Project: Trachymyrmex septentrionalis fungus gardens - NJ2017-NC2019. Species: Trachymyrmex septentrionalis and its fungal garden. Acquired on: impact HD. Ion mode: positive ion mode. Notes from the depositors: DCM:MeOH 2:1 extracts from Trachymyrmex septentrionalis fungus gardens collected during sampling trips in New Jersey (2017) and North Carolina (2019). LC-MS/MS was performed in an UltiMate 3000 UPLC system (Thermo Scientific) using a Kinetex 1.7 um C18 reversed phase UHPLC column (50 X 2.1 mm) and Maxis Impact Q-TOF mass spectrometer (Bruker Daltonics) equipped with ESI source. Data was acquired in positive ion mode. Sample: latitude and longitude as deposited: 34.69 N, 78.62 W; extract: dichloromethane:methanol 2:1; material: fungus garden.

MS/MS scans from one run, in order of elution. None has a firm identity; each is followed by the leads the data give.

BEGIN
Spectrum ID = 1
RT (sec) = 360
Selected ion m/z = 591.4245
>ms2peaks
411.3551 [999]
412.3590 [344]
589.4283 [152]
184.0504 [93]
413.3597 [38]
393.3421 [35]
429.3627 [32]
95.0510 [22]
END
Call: Tentative composition C35H59O7+. A better scan would help confirm this. Much of the strong signal is not assigned to this ion.

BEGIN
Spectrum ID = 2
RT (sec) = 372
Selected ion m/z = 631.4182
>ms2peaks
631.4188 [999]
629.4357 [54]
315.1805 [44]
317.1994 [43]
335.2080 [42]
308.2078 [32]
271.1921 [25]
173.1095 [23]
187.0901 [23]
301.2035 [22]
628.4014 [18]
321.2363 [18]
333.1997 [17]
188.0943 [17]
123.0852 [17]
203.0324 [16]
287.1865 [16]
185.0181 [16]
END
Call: Tentative composition C35H60NaO8+. A better scan would help confirm this.

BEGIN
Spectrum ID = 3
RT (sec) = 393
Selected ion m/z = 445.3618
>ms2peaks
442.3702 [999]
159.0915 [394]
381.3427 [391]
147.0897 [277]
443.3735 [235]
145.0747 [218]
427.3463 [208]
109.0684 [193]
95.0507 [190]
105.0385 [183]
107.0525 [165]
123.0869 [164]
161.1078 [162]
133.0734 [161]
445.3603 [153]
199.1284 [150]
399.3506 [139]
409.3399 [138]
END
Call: Neutral losses: 2 H2O to 409.3399. Fragments with one fitting formula: 159.0915 C10H11N2+. Commonly read as 159.0915 (tryptophan immonium), though other structures fit.

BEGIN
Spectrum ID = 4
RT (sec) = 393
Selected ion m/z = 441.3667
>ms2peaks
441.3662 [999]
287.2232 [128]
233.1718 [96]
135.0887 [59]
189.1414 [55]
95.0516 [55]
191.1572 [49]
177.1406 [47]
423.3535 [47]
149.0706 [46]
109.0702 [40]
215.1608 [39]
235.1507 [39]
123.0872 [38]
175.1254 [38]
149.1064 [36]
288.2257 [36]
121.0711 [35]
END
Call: Fragments with one fitting formula: 149.0706 C8H9N2O+.

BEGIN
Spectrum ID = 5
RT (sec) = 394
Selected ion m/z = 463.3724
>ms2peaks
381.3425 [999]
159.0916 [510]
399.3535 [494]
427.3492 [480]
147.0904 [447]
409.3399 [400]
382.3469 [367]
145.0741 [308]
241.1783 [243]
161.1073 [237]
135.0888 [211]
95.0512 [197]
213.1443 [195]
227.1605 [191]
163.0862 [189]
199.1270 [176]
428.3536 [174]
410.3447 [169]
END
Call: Neutral losses: 2 H2O to 427.3492, 3 H2O to 409.3399. Fragments with one fitting formula: 163.0862 C9H11N2O+, 161.1073 C10H13N2+, 159.0916 C10H11N2+. Commonly read as 159.0916 (tryptophan immonium), though other structures fit.

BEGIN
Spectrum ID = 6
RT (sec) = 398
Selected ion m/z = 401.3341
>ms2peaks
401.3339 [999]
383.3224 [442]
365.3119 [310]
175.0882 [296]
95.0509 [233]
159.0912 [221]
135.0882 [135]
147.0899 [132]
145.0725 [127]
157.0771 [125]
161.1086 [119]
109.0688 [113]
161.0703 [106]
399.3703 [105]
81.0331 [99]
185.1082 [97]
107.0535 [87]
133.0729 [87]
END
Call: Neutral losses: H2O to 383.3224, 2 H2O to 365.3119. Fragments with one fitting formula: 159.0912 C10H11N2+, 81.0331 C5H5O+. Commonly read as 159.0912 (tryptophan immonium), though other structures fit.

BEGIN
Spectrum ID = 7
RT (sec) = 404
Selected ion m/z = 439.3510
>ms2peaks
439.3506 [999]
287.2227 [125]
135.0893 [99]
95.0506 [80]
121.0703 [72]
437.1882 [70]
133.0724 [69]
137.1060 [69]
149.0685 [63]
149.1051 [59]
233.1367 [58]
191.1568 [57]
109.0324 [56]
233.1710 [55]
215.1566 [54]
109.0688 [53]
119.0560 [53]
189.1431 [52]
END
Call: No annotation.

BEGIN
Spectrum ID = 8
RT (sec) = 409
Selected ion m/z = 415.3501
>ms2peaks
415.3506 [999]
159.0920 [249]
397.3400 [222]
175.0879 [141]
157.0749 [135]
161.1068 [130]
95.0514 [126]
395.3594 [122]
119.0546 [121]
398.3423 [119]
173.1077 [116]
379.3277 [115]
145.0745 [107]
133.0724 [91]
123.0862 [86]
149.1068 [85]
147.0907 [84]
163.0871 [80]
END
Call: Neutral losses: 2 H2O to 379.3277. Fragments with one fitting formula: 173.1077 C11H13N2+, 159.0920 C10H11N2+. Commonly read as 159.0920 (tryptophan immonium), though other structures fit.

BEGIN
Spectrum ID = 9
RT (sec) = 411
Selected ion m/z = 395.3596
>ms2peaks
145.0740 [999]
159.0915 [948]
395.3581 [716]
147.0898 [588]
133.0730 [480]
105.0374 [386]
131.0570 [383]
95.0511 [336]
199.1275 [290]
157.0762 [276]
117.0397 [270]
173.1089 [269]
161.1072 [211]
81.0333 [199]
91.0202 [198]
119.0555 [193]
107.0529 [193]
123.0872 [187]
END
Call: Fragments with one fitting formula: 161.1072 C10H13N2+, 159.0915 C10H11N2+, 157.0762 C10H9N2+, 81.0333 C5H5O+. Commonly read as 159.0915 (tryptophan immonium), though other structures fit.

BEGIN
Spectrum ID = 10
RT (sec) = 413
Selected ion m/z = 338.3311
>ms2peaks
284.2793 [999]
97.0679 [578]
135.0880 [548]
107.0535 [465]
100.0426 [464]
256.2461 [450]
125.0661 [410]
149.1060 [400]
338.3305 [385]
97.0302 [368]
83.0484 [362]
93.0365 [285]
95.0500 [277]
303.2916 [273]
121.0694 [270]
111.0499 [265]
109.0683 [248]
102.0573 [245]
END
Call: Unknown.

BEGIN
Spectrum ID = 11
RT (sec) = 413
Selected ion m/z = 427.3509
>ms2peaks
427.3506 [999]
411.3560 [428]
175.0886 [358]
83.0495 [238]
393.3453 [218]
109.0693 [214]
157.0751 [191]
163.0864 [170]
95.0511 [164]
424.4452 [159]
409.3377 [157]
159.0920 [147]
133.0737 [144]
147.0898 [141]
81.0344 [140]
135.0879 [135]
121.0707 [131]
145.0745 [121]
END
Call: Fragments with one fitting formula: 159.0920 C10H11N2+, 83.0495 C5H7O+. Commonly read as 159.0920 (tryptophan immonium), though other structures fit.

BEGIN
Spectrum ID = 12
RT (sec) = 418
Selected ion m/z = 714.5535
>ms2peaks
262.2372 [999] [C14H32NO3+]
516.4747 [203]
263.2431 [173]
280.2494 [121]
250.2366 [115]
534.4844 [114]
517.4774 [85]
518.4871 [59]
504.4714 [57]
377.2206 [54]
535.4863 [54]
245.2104 [54] [C14H29O3+]
191.0823 [48]
272.2458 [41]
696.5338 [40]
545.3422 [38]
259.2270 [35]
109.0697 [33]
END
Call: C40H76NO9+; most likely C40H75NO9 as [M+H]+. No structure assigned. (p = 0.80)

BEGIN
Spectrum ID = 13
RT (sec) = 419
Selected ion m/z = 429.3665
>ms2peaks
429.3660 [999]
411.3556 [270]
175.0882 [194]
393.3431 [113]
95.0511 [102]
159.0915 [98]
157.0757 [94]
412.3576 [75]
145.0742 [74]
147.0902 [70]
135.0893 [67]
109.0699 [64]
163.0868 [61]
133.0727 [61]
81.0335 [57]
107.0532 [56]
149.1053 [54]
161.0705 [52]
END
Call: Neutral losses: H2O to 411.3556. Fragments with one fitting formula: 161.0705 C9H9N2O+, 159.0915 C10H11N2+, 157.0757 C10H9N2+, 81.0335 C5H5O+. Commonly read as 159.0915 (tryptophan immonium), though other structures fit.

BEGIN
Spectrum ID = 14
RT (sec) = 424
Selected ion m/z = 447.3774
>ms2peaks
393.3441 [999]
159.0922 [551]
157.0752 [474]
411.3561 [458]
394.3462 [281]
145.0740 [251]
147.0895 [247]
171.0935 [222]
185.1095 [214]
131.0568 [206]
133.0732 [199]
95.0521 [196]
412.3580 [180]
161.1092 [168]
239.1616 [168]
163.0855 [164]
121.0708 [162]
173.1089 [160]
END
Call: Neutral losses: 2 H2O to 411.3561, 3 H2O to 393.3441. Fragments with one fitting formula: 159.0922 C10H11N2+. Commonly read as 159.0922 (tryptophan immonium), though other structures fit.

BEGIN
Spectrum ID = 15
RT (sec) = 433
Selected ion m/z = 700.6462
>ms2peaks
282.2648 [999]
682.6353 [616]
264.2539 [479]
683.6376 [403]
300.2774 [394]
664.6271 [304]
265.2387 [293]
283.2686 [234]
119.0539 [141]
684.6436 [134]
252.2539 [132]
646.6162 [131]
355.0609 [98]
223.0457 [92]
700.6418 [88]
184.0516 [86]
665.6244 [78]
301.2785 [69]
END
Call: Tentative composition C42H86NO6+. A better scan would help confirm this. Much of the strong signal is not assigned to this ion.

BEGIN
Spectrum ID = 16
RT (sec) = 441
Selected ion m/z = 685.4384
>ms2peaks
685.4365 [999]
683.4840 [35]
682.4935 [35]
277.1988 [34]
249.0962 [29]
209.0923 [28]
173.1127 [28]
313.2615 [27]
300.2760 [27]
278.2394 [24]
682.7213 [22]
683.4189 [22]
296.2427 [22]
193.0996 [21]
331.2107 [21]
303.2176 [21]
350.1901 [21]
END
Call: Tentative composition C42H63NaO4P+. This ion alone may not settle the call.

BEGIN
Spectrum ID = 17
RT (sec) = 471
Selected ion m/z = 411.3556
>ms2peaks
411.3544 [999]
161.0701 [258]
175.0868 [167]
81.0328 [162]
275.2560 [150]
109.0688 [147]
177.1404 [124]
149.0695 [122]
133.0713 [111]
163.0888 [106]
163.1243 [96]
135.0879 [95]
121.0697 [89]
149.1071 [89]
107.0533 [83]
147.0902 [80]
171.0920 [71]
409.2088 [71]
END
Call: Fragments with one fitting formula: 171.0920 C11H11N2+, 149.1071 C9H13N2+.

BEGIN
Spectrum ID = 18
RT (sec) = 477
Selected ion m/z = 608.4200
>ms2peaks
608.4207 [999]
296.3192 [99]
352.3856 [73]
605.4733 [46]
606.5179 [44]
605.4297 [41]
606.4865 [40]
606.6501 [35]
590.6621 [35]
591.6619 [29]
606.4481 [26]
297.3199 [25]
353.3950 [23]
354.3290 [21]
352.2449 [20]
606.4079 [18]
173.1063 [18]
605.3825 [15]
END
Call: Tentative composition C36H60NNaO3P+. This ion alone may not settle the call.

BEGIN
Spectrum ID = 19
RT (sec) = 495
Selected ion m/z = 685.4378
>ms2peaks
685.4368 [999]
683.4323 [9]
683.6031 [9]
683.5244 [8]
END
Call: Ion formula C42H63NaO4P+; adduct and structure open. This ion alone may not settle the call.

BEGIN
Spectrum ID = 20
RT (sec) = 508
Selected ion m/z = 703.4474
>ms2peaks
495.2621 [999] [C28H41NaO4P+]
551.3259 [949] [C32H49NaO4P+]
607.3903 [896]
663.4544 [699] [C42H64O4P+ (HNaO lost)]
439.1963 [193]
496.2670 [62]
552.3273 [61]
383.1308 [53]
701.4064 [49]
608.3927 [35]
END
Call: Tentative composition C42H65NaO5P+. (p = 0.87)

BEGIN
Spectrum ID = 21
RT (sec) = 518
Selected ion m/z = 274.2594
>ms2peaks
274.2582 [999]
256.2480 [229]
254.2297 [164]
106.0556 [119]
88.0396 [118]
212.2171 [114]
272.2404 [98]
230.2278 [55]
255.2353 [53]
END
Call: Neutral losses: H2O to 256.2480.

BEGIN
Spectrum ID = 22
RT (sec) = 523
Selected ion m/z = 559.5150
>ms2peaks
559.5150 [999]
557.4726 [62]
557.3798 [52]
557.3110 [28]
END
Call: Likely inorganic or metal-containing ion. A better scan would help confirm this. (p = 0.78)

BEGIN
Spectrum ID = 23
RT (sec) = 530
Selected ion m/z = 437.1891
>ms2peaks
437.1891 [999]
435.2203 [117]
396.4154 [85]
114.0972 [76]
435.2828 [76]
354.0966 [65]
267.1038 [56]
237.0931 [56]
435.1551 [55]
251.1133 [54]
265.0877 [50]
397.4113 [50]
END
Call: Tentative composition C25H29N2O3S+. A better scan would help confirm this.

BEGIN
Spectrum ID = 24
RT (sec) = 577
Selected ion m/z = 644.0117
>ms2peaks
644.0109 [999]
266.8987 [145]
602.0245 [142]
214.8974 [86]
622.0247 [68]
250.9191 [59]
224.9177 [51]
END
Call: Likely inorganic or metal-containing ion. (p = 0.65)
